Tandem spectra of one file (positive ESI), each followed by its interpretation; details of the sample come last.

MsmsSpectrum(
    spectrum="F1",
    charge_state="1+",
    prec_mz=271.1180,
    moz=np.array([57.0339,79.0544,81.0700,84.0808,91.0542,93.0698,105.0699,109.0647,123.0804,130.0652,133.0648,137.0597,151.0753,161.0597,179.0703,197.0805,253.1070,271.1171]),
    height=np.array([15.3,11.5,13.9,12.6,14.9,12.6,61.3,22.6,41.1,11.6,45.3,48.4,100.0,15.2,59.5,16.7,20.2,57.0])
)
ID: Losses from the precursor: H2O to 253.1070, C6H10O5 to 109.0647, C6H12O6 to 91.0542. By mass alone: 130.0652 C9H8N+, 109.0647 C7H9O+, 105.0699 C8H9+, 93.0698 C7H9+, 91.0542 C7H7+, 84.0808 C5H10N+, 81.0700 C6H9+, 79.0544 C6H7+, 57.0339 C3H5O+. Formula: undetermined. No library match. Retention 1.8 min.

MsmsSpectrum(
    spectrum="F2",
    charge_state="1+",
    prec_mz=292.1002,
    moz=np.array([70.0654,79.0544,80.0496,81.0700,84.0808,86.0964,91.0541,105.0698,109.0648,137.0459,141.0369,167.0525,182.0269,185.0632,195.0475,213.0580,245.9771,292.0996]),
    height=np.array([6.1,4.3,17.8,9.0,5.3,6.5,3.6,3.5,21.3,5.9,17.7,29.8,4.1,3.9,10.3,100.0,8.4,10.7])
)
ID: Candidate ion formulas, none certain: C15H18NO3S+ 0.75. Top candidate: [M+H]+ of C15H17NO3S. Assuming C15H18NO3S+: assigned ions: 213.0580 C10H13O3S+, 195.0475 C10H11O2S+, 182.0269 C8H8NO2S+, 167.0525 C9H11OS+, 141.0369 C7H9OS+, 109.0648 C7H9O+, 86.0964 C5H12N+, 84.0808 C5H10N+, 81.0700 C6H9+, 80.0496 C5H6N+, 79.0544 C6H7+, 70.0654 C4H8N+. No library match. Retention 1.8 min.

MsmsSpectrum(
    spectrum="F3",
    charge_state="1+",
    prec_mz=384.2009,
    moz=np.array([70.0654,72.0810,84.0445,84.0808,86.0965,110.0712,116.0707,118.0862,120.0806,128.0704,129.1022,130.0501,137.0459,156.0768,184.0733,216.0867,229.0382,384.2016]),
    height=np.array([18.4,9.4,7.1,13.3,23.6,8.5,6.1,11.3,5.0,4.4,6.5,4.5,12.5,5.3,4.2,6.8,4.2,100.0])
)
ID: By mass alone: 130.0501 C5H8NO3+, 129.1022 C6H13N2O+, 120.0806 C8H10N+, 118.0862 C5H12NO2+, 116.0707 C5H10NO2+, 110.0712 C5H8N3+, 86.0965 C5H12N+, 84.0808 C5H10N+, 84.0445 C4H6NO+, 72.0810 C4H10N+, 70.0654 C4H8N+. Commonly read as 120.0806 (phenylalanine immonium), 110.0712 (histidine immonium), 84.0808 (lysine or pipecolate immonium), though other structures fit. Formula: undetermined. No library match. Retention 1.8 min.

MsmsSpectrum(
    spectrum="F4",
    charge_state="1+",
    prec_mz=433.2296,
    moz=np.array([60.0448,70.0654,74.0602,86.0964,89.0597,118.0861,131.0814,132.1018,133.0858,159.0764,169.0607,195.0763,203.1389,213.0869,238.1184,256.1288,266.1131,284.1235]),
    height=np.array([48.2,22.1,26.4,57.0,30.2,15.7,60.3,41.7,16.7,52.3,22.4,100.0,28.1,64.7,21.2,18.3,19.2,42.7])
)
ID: By mass alone: 169.0607 C7H9N2O3+, 159.0764 C6H11N2O3+, 133.0858 C6H13O3+, 131.0814 C5H11N2O2+, 118.0861 C5H12NO2+, 89.0597 C4H9O2+, 86.0964 C5H12N+, 74.0602 C3H8NO+, 70.0654 C4H8N+, 60.0448 C2H6NO+. Commonly read as 133.0858 (polyethylene glycol unit), 89.0597 (polyethylene glycol unit), 86.0964 (leucine or isoleucine immonium), though other structures fit. Formula: undetermined. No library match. Retention 1.9 min.

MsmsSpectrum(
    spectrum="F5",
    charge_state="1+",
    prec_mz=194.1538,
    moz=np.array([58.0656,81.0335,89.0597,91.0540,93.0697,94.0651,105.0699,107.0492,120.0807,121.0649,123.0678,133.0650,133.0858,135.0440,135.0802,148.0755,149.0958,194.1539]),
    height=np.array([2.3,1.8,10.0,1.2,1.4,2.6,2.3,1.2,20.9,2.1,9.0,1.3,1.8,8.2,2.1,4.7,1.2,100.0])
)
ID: C12H20NO+; most likely C12H19NO as [M+H]+. No structure assigned. Estimated probability 0.81. Retention 1.9 min.
Peaks:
  58.0656: C3H8N+
  81.0335: C5H5O+
  91.0540: C7H7+
  93.0697: C7H9+
  94.0651: C6H8N+
  105.0699: C8H9+
  107.0492: C7H7O+
  120.0807: C8H10N+
  121.0649: C8H9O+
  123.0678: C7H9NO+•
  135.0802: C9H11O+
  149.0958: C10H13O+
  194.1539: precursor

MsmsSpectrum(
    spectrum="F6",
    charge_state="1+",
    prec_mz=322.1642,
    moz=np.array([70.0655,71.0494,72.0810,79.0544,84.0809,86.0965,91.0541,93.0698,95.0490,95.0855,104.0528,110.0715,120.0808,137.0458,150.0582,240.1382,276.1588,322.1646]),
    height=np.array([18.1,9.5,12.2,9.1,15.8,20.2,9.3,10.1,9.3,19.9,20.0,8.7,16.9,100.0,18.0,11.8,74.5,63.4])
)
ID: Best ion formula, uncertain: C17H24NO5+. Estimated probability 0.56. Retention 2.0 min.
Peaks:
  70.0655: C4H8N+
  71.0494: C4H7O+
  72.0810: C4H10N+
  79.0544: C6H7+
  84.0809: C5H10N+
  86.0965: C5H12N+
  91.0541: C7H7+
  93.0698: C7H9+
  95.0490: C6H7O+
  95.0855: C7H11+
  120.0808: C8H10N+
  240.1382: C16H18NO+
  276.1588: C16H22NO3+
  322.1646: precursor

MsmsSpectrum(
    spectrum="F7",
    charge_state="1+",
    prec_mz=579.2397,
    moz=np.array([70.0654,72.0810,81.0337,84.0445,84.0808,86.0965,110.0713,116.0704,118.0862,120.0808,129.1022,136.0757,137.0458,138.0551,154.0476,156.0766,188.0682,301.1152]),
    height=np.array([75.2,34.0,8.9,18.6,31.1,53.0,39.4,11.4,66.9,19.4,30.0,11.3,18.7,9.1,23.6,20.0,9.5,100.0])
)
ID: Tentatively 2-(2-acetamidopropanoylamino)-3-phenylpropanoic acid, CC(=O)NC(C)C(=O)NC(Cc1ccccc1)C(=O)O or a related isomer (C14H18N2O4, [2M+Na]+). This ion alone may not settle the call. Estimated probability 0.56. Retention 2.0 min.
Peaks:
  70.0654: C4H8N+
  72.0810: C4H10N+
  81.0337: C5H5O+
  84.0445: C4H6NO+
  84.0808: C5H10N+
  86.0965: C5H12N+
  110.0713: C5H8N3+
  116.0704: C5H10NO2+
  118.0862: C5H12NO2+
  120.0808: C8H10N+
  129.1022: C6H13N2O+
  136.0757: C8H10NO+
  137.0458: C5H5N4O+
  138.0551: C7H8NO2+
  154.0476: C5H9NNaO3+
  156.0766: C6H10N3O2+
  188.0682: C9H11NNaO2+

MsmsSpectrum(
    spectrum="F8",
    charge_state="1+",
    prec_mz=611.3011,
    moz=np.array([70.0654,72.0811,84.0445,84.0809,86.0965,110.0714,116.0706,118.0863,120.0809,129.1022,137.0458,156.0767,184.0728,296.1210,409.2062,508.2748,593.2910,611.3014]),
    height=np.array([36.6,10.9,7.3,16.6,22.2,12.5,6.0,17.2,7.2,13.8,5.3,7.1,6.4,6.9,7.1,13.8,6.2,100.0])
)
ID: Best ion formula, uncertain: C27H43N6O10+. This ion alone may not settle the call. Estimated probability 0.58. Retention 2.0 min.
Peaks:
  70.0654: C4H8N+
  72.0811: C4H10N+
  84.0445: C4H6NO+
  84.0809: C5H10N+
  86.0965: C5H12N+
  110.0714: C5H8N3+
  116.0706: C5H10NO2+
  118.0863: C5H12NO2+
  120.0809: C8H10N+
  129.1022: C6H13N2O+
  137.0458: C5H5N4O+
  156.0767: C6H10N3O2+
  184.0728: C9H12O4+•
  296.1210: C8H18N5O7+
  508.2748: C24H38N5O7+
  593.2910: C27H41N6O9+
  611.3014: precursor

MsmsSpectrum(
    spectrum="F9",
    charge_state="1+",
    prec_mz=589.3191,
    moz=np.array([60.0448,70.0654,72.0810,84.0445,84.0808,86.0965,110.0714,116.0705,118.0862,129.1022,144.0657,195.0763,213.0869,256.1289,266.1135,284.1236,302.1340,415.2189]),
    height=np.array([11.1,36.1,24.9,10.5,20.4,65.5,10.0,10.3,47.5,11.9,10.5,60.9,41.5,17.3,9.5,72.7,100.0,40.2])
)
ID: By mass alone: 144.0657 C6H10NO3+, 129.1022 C6H13N2O+, 118.0862 C5H12NO2+, 116.0705 C5H10NO2+, 86.0965 C5H12N+, 84.0808 C5H10N+, 84.0445 C4H6NO+, 72.0810 C4H10N+, 70.0654 C4H8N+, 60.0448 C2H6NO+. Commonly read as 84.0808 (lysine or pipecolate immonium), 70.0654 (proline immonium), though other structures fit. Candidate ion formulas, none certain: C25H45N6O10+ 0.10. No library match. Retention 2.0 min.

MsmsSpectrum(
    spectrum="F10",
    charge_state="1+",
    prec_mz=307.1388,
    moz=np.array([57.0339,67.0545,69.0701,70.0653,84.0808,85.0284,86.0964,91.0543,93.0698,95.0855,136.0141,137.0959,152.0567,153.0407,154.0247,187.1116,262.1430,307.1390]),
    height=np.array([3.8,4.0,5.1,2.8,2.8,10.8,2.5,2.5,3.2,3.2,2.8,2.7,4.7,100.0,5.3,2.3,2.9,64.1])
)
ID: Best ion formula, uncertain: C13H23O8+. The call may need more than this one scan. Retention 2.1 min.

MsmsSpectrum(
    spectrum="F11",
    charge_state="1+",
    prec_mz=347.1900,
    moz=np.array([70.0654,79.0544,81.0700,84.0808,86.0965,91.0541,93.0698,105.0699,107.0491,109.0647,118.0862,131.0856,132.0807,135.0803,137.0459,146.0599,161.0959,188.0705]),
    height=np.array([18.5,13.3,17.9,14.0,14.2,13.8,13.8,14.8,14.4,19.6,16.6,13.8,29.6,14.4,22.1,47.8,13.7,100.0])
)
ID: By mass alone: 132.0807 C9H10N+, 131.0856 C10H11+, 118.0862 C5H12NO2+, 109.0647 C7H9O+, 107.0491 C7H7O+, 105.0699 C8H9+, 93.0698 C7H9+, 91.0541 C7H7+, 86.0965 C5H12N+, 84.0808 C5H10N+, 81.0700 C6H9+, 79.0544 C6H7+, 70.0654 C4H8N+. Commonly read as 70.0654 (proline immonium), though other structures fit. Formula: undetermined. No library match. Retention 2.1 min.

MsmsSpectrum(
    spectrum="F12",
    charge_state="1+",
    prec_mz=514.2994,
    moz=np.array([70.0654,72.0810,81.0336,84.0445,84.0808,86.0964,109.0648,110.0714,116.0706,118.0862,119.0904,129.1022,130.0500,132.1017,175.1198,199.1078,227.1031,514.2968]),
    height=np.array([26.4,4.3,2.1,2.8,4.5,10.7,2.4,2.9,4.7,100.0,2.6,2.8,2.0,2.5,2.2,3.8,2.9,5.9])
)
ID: Best ion formula, uncertain: C25H41N5NaO5+. This ion alone may not settle the call. Estimated probability 0.75. Retention 2.1 min.
Peaks:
  70.0654: C4H8N+
  72.0810: C4H10N+
  84.0808: C5H10N+
  86.0964: C5H12N+
  116.0706: C5H10NO2+
  118.0862: C5H12NO2+
  514.2968: precursor

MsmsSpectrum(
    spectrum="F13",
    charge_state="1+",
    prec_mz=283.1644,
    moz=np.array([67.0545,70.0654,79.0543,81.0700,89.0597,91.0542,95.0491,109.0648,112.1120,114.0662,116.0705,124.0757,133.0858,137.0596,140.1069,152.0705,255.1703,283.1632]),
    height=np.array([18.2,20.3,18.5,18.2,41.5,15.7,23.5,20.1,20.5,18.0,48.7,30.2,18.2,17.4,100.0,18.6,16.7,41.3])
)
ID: Best ion formula, uncertain: C14H23N2O4+. A better scan would help confirm this. Estimated probability 0.70. Retention 2.1 min.
Peaks:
  67.0545: C5H7+
  70.0654: C4H8N+
  79.0543: C6H7+
  81.0700: C6H9+
  91.0542: C7H7+
  95.0491: C6H7O+
  109.0648: C7H9O+
  112.1120: C7H14N+
  116.0705: C5H10NO2+
  124.0757: C7H10NO+
  137.0596: C8H9O2+
  140.1069: C8H14NO+
  152.0705: C8H10NO2+
  255.1703: C13H23N2O3+
  283.1632: precursor

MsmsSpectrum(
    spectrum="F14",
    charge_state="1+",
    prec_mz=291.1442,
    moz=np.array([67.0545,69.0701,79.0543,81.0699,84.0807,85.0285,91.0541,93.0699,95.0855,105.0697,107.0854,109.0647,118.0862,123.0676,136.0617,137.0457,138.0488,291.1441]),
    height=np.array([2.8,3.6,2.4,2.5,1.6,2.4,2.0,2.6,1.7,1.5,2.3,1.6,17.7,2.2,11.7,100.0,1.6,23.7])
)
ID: Best ion formula, uncertain: C14H19N4O3+. The call may need more than this one scan. Estimated probability 0.59. Retention 2.1 min.
Structure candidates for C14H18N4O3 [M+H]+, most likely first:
  0.11 N=C(N)NCC(O)CC(=O)NC(=O)C=Cc1ccccc1 (in silico)
  0.89 other
Peaks:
  118.0862: C5H12NO2+
  137.0457: C5H5N4O+
  291.1441: precursor

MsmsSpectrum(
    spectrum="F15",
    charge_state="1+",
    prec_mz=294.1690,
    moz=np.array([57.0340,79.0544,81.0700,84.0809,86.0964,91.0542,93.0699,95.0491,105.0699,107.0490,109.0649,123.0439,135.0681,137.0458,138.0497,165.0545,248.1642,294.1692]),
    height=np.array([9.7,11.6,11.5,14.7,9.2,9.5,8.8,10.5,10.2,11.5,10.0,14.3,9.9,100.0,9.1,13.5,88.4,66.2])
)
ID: Composition C16H24NO4+; not identified further. Estimated probability 0.98. Retention 2.1 min.
Peaks:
  57.0340: C3H5O+
  79.0544: C6H7+
  81.0700: C6H9+
  84.0809: C5H10N+
  86.0964: C5H12N+
  91.0542: C7H7+
  93.0699: C7H9+
  95.0491: C6H7O+
  105.0699: C8H9+
  107.0490: C7H7O+
  109.0649: C7H9O+
  123.0439: C7H7O2+
  165.0545: C9H9O3+
  248.1642: C15H22NO2+
  294.1692: precursor

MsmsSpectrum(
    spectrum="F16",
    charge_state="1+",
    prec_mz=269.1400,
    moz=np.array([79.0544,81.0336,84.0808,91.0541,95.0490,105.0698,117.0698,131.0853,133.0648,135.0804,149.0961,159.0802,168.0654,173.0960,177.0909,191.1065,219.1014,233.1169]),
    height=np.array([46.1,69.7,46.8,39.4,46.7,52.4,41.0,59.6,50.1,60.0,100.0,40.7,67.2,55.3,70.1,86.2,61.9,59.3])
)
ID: By mass alone: 149.0961 C10H13O+, 135.0804 C9H11O+, 131.0853 C10H11+, 117.0698 C9H9+, 105.0698 C8H9+, 91.0541 C7H7+, 84.0808 C5H10N+, 81.0336 C5H5O+, 79.0544 C6H7+. Commonly read as 91.0541 (benzyl or tropylium), 84.0808 (lysine or pipecolate immonium), though other structures fit. Candidate ion formulas, none certain: C14H22ClN2O+ 0.08. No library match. Retention 2.2 min.

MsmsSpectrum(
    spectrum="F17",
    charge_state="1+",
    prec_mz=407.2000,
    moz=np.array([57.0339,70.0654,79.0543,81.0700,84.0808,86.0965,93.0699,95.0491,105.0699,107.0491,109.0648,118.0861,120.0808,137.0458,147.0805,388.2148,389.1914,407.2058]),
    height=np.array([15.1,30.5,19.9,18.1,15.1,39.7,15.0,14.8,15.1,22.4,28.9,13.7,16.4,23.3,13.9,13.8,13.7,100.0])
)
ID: Losses from the precursor: H2O to 389.1914. By mass alone: 137.0458 C5H5N4O+, 120.0808 C8H10N+, 118.0861 C5H12NO2+, 109.0648 C7H9O+, 105.0699 C8H9+, 95.0491 C6H7O+, 93.0699 C7H9+, 86.0965 C5H12N+, 84.0808 C5H10N+, 81.0700 C6H9+, 79.0543 C6H7+, 70.0654 C4H8N+, 57.0339 C3H5O+. Commonly read as 120.0808 (phenylalanine immonium), 86.0965 (leucine or isoleucine immonium), 84.0808 (lysine or pipecolate immonium), though other structures fit. Candidate ion formulas, none certain: C17H31N2O9+ 0.13. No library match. Retention 2.2 min.

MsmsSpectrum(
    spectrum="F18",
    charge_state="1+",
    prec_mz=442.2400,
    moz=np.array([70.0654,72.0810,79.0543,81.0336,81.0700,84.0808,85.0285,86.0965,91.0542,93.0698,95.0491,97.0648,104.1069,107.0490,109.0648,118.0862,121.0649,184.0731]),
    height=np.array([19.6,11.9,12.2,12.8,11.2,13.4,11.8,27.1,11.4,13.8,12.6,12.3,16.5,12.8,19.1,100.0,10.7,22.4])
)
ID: Best ion formula, uncertain: C25H33N2O5+. What was isolated is the M+1 isotope of that ion. Estimated probability 0.58. Retention 2.2 min.

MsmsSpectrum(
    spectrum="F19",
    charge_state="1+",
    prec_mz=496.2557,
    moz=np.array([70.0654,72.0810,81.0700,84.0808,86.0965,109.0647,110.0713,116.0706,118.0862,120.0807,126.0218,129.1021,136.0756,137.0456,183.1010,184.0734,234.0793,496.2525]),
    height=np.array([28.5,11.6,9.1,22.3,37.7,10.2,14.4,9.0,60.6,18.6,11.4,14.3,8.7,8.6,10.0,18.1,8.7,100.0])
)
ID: By mass alone: 120.0807 C8H10N+, 118.0862 C5H12NO2+, 116.0706 C5H10NO2+, 110.0713 C5H8N3+, 109.0647 C7H9O+, 86.0965 C5H12N+, 84.0808 C5H10N+, 81.0700 C6H9+, 72.0810 C4H10N+, 70.0654 C4H8N+. Commonly read as 120.0807 (phenylalanine immonium), 110.0713 (histidine immonium), 84.0808 (lysine or pipecolate immonium), though other structures fit. Formula: undetermined. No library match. Retention 2.2 min.

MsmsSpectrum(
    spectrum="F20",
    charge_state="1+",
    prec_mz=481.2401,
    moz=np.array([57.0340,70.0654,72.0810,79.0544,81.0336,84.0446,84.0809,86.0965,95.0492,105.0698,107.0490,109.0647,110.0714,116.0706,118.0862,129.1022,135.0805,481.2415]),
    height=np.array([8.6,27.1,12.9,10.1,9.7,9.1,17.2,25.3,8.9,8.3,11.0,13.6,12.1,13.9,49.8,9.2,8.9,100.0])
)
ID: By mass alone: 135.0805 C9H11O+, 129.1022 C6H13N2O+, 118.0862 C5H12NO2+, 116.0706 C5H10NO2+, 109.0647 C7H9O+, 105.0698 C8H9+, 95.0492 C6H7O+, 86.0965 C5H12N+, 84.0809 C5H10N+, 84.0446 C4H6NO+, 81.0336 C5H5O+, 79.0544 C6H7+, 72.0810 C4H10N+, 70.0654 C4H8N+, 57.0340 C3H5O+. Commonly read as 84.0809 (lysine or pipecolate immonium), 84.0446 (glutamate or glutamine fragment), 70.0654 (proline immonium), though other structures fit. Candidate ion formulas, none certain: C21H33N6O7+ 0.10. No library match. Retention 2.2 min.

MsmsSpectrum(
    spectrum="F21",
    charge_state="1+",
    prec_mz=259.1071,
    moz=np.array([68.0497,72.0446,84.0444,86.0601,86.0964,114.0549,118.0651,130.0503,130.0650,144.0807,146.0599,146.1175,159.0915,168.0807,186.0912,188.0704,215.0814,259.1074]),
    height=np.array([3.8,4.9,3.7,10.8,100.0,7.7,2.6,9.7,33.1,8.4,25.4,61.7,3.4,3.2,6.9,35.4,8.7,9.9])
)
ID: C14H15N2O3+; most likely C14H14N2O3 as [M+H]+. No structure assigned. Retention 2.2 min.

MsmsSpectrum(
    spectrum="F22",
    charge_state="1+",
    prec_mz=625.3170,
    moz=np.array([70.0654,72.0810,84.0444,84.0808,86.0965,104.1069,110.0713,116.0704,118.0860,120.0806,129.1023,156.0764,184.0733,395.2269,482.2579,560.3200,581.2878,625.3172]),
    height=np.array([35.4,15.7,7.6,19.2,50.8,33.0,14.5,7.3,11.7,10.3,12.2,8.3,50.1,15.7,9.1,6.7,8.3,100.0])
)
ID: By mass alone: 156.0764 C6H10N3O2+, 129.1023 C6H13N2O+, 120.0806 C8H10N+, 118.0860 C5H12NO2+, 116.0704 C5H10NO2+, 104.1069 C5H14NO+, 86.0965 C5H12N+, 84.0808 C5H10N+, 84.0444 C4H6NO+, 72.0810 C4H10N+, 70.0654 C4H8N+. Commonly read as 120.0806 (phenylalanine immonium), 104.1069 (choline), 84.0808 (lysine or pipecolate immonium), though other structures fit. Formula: undetermined. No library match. Retention 2.2 min.

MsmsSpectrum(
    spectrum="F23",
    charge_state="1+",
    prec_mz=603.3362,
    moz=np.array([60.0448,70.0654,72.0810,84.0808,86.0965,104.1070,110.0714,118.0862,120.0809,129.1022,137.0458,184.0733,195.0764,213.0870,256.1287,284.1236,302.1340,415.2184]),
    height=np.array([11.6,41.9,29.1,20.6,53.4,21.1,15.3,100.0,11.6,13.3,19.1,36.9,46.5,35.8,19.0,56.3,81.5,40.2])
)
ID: By mass alone: 137.0458 C5H5N4O+, 129.1022 C6H13N2O+, 120.0809 C8H10N+, 118.0862 C5H12NO2+, 104.1070 C5H14NO+, 86.0965 C5H12N+, 84.0808 C5H10N+, 72.0810 C4H10N+, 70.0654 C4H8N+, 60.0448 C2H6NO+. Commonly read as 104.1070 (choline), 84.0808 (lysine or pipecolate immonium), 70.0654 (proline immonium), though other structures fit. Formula: undetermined. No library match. Retention 2.2 min.

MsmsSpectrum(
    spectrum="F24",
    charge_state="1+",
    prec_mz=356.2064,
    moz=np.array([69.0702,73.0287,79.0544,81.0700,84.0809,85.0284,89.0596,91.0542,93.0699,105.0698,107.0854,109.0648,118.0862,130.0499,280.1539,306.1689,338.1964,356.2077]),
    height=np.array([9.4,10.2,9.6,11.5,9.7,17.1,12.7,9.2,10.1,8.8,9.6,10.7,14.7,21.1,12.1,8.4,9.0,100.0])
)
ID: Best ion formula, uncertain: C18H30NO6+. A better scan would help confirm this. Estimated probability 0.78. Retention 2.2 min.
Peaks:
  69.0702: C5H9+
  73.0287: C3H5O2+
  79.0544: C6H7+
  81.0700: C6H9+
  84.0809: C5H10N+
  85.0284: C4H5O2+
  89.0596: C4H9O2+
  91.0542: C7H7+
  93.0699: C7H9+
  105.0698: C8H9+
  107.0854: C8H11+
  109.0648: C7H9O+
  118.0862: C5H12NO2+
  130.0499: C5H8NO3+
  280.1539: C15H22NO4+
  306.1689: C17H24NO4+
  338.1964: C18H28NO5+
  356.2077: precursor

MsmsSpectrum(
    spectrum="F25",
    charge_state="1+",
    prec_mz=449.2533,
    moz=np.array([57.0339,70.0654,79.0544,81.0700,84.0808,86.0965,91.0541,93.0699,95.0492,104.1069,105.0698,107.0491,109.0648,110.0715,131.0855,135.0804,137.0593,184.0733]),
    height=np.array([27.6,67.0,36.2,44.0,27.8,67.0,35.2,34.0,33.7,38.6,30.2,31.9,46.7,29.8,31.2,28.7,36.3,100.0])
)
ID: By mass alone: 131.0855 C10H11+, 109.0648 C7H9O+, 105.0698 C8H9+, 104.1069 C5H14NO+, 95.0492 C6H7O+, 93.0699 C7H9+, 91.0541 C7H7+, 86.0965 C5H12N+, 84.0808 C5H10N+, 81.0700 C6H9+, 79.0544 C6H7+, 70.0654 C4H8N+, 57.0339 C3H5O+. Commonly read as 104.1069 (choline), 91.0541 (benzyl or tropylium), 84.0808 (lysine or pipecolate immonium), though other structures fit. Formula: undetermined. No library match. Retention 2.3 min.

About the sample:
Source given for the study: environmental samples
Instrument: Q Exactive
Preparation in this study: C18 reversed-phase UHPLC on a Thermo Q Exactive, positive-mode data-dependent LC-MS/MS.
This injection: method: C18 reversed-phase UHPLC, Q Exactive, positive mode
Dataset: EMP 500 Metabolomics
Tags: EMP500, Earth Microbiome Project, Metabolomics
